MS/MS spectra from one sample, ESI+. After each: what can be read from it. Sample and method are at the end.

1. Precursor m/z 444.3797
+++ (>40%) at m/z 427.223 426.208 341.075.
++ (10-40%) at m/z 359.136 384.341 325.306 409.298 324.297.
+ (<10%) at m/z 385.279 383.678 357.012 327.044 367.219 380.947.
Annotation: Reads as siloxane background ion. This scan alone may not settle the call. (p = 0.93). Observed at 611 s.

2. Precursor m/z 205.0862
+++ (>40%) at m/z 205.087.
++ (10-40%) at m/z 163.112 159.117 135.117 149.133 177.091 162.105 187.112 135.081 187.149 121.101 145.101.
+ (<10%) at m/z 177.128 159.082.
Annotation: Tentative composition C12H13O3+. Observed at 635 s.

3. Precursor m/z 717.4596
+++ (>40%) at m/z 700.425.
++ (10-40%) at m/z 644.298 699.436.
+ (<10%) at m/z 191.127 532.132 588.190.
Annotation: Tentative composition C42H61N4O6+. This scan alone may not settle the call. Observed at 634 s.

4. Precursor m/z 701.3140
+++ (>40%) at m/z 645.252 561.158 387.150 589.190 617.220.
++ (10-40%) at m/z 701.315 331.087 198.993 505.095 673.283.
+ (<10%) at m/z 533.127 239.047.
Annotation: Neutral losses: C2H4 to 673.283, C4H8 to 645.252. Ranked ion formulas (unconfirmed): C35H50NaO13+ 0.50. Observed at 627 s.

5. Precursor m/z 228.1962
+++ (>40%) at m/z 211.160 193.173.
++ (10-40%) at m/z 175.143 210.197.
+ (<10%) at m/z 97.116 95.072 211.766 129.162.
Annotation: Tentative composition C13H26NO2+. This scan alone may not settle the call. Some main peaks are unassigned, so the spectrum may be mixed. Observed at 613 s.

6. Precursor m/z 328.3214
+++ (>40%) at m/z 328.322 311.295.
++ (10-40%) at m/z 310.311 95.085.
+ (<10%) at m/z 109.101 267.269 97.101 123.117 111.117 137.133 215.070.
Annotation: [M+H]+ of C20H41NO2; probably NAE 18:0, CCCCCCCCCCCCCCCCCC(=O)NCCO or a near isomer. (p = 0.70). Observed at 642 s.
Candidates for C20H41NO2 [M+H]+, with the chance of each: 0.70 NAE 18:0, CCCCCCCCCCCCCCCCCC(=O)NCCO | 0.30 something else
Fragment ions: 95.085 = C7H11+ | 97.101 = C7H13+ | 109.101 = C8H13+ | 123.117 = C9H15+ | 267.269 = C18H35O+ | 310.311 = C20H40NO+ | 311.295 = C20H39O2+ | 328.322 = precursor

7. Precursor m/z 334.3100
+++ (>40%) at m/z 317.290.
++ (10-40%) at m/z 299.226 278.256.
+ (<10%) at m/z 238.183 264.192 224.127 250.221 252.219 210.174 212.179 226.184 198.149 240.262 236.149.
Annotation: Composition C22H40NO+; not identified further. This scan alone may not settle the call. Some main peaks are unassigned, so the spectrum may be mixed. Observed at 631 s.

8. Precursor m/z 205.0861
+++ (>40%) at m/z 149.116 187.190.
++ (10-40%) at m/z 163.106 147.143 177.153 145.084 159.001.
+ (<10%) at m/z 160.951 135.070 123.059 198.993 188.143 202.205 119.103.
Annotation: Composition C12H13O3+; not identified further. This scan alone may not settle the call. Some main peaks are unassigned, so the spectrum may be mixed. Observed at 663 s.

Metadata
Source: Homo sapiens
MS platform: LTQ Velos ETD
Clinical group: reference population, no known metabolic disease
Material: cerebrospinal fluid
Method: LC-MS/MS lipidomics, positive mode
Title: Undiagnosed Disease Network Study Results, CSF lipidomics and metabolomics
